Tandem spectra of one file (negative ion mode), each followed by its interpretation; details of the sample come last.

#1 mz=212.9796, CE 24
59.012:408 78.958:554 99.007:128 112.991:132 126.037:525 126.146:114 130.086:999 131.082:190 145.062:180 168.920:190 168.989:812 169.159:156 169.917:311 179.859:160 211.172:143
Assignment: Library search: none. No formula scored well. Neutral losses: CO2 to 168.989. The spectrum may be mixed. RT 1.4 min.

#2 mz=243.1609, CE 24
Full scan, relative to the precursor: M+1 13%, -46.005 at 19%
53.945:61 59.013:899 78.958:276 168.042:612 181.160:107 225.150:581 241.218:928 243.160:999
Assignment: Composition C13H23O4-; not identified further. RT 1.5 min.

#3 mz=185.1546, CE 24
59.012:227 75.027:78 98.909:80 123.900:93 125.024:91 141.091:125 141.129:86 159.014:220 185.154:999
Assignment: Best ion formula, uncertain: C11H21O2-. This scan alone may not settle the call. The spectrum may be mixed. RT 1.6 min.

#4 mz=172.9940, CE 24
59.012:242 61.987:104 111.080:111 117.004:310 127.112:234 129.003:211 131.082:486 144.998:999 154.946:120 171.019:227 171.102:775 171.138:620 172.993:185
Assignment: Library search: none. No formula scored well. Neutral losses: CO to 144.998. The spectrum may be mixed. RT 2.0 min.

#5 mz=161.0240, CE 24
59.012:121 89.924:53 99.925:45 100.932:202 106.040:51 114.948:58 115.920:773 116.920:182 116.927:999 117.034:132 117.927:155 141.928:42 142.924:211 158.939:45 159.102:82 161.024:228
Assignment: Likely inorganic or metal-containing ion. Confidence 0.65. The spectrum may be mixed. RT 2.3 min.

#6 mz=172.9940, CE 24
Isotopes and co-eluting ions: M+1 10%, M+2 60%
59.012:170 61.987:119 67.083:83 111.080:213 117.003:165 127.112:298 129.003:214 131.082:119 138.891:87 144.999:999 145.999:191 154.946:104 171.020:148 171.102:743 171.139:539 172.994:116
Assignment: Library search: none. No formula scored well. Neutral losses: CO to 144.999, CO2 to 129.003. RT 2.6 min.

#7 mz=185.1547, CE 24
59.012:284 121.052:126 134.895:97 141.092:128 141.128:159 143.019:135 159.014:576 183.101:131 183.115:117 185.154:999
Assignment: Best ion formula, uncertain: C11H21O2-. This scan alone may not settle the call. The spectrum may be mixed. RT 2.8 min.

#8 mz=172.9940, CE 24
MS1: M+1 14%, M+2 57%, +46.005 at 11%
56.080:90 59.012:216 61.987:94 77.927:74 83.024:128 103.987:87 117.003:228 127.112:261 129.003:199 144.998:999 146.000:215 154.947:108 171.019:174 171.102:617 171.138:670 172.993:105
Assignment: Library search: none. No formula scored well. Neutral losses: CO to 144.998, CO2 to 129.003. RT 3.3 min.

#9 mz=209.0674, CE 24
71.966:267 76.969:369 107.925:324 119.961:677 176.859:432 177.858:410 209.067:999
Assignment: Likely inorganic or metal-containing ion. Confidence 0.80. The spectrum may be mixed. RT 3.5 min.

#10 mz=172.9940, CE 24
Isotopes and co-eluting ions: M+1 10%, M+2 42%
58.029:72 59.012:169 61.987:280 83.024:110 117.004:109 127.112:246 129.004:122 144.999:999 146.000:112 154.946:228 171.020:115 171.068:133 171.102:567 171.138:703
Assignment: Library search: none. No formula scored well. Neutral losses: CO to 144.999, CO2 to 129.004. RT 4.0 min.

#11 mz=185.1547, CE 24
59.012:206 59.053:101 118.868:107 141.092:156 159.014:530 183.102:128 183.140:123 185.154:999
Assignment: Best ion formula, uncertain: C11H21O2-. This scan alone may not settle the call. The spectrum may be mixed. RT 4.1 min.

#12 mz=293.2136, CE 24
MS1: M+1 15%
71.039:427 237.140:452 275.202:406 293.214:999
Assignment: Best ion formula, uncertain: C18H29O3-. RT 4.6 min.

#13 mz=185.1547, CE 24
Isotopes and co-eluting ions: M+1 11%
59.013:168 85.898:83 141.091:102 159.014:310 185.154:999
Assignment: Best ion formula, uncertain: C11H21O2-. This scan alone may not settle the call. RT 4.7 min.

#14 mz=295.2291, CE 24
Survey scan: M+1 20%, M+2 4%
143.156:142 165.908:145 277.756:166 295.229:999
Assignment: Best ion formula, uncertain: C18H31O3-. RT 5.3 min.

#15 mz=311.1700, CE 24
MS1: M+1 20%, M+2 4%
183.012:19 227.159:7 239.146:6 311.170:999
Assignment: Best ion formula, uncertain: C17H27O3S-. Confidence 0.50. RT 5.8 min.
Assigned peaks: 183.012: C8H7O3S- | 311.170: C17H27O3S- precursor
Ranked candidates for C17H28O3S [M-H]-: 4-undecylbenzenesulfonic acid, CCCCCCCCCCCc1ccc(S(=O)(=O)O)cc1, p=0.12 | none of these, p=0.88

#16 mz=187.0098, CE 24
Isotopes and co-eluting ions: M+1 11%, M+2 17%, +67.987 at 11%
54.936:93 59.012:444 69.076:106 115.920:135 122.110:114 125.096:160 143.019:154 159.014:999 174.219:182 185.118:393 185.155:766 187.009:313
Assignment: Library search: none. No formula scored well. Neutral losses: CO to 159.014, CO2 to 143.019. RT 6.2 min.

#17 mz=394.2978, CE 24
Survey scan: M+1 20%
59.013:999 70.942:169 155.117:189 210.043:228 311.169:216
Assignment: Best ion formula, uncertain: C23H40NO4-. RT 6.4 min.

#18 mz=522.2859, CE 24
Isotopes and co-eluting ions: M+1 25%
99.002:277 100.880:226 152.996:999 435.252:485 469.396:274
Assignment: Probably LPS 18:1, C24H46NO9P, as [M-H]-. Confidence 0.81. RT 6.6 min.
Assigned peaks: 152.996: C3H6O5P- | 435.252: C21H40O7P- loss of C3H5NO2

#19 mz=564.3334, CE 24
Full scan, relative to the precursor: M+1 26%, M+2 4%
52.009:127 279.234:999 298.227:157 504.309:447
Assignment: Probably LPC 18:2, C26H50NO7P, as [M+HCOO]-. Confidence 0.81. RT 7.0 min.
Assigned peaks: 279.234: C18H31O2- | 504.309: C25H47NO7P- loss of C2H4O2

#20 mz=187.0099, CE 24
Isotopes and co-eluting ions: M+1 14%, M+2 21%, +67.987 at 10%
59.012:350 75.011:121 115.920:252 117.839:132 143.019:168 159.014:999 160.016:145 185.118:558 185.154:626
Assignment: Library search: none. No formula scored well. Neutral losses: CO to 159.014, CO2 to 143.019. RT 7.1 min.

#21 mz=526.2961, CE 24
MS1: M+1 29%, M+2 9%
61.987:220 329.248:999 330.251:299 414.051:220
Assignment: Best ion formula, uncertain: C27H45NO7P-. RT 7.2 min.

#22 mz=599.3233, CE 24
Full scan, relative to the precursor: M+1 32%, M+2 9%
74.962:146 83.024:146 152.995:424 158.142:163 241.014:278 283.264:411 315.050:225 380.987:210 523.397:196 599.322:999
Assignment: Composition C27H52O12P-; not identified further. This scan alone may not settle the call. RT 7.5 min.

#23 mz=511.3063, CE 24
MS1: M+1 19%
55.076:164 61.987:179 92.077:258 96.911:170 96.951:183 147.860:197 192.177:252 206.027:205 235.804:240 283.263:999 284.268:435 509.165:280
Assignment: Best ion formula, uncertain: C24H48O9P-. RT 7.5 min.

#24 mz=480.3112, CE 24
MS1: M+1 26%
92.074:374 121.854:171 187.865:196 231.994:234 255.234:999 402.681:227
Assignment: Best ion formula, uncertain: C23H47NO7P-. RT 7.6 min.

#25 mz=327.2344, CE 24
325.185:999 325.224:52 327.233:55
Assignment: Best ion formula, uncertain: C22H31O2-. Some main peaks are unassigned, so the spectrum may be mixed. The spectrum may be mixed. RT 7.7 min.

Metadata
Sample origin: Homo sapiens
Mass spectrometer: Thermo Q Exactive Orbitrap
Study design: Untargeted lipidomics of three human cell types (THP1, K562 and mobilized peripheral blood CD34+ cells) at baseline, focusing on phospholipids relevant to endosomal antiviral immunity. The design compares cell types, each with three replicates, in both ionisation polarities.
Sample: material: cultured cells; strain: THP1; genotype: IFITM3 overexpression; chromatography: Reversed phase; ACQUITY UPLC HSS T3 (150 x 2.1mm,1.8um); group: THP1 Oe-IFITM3
Study: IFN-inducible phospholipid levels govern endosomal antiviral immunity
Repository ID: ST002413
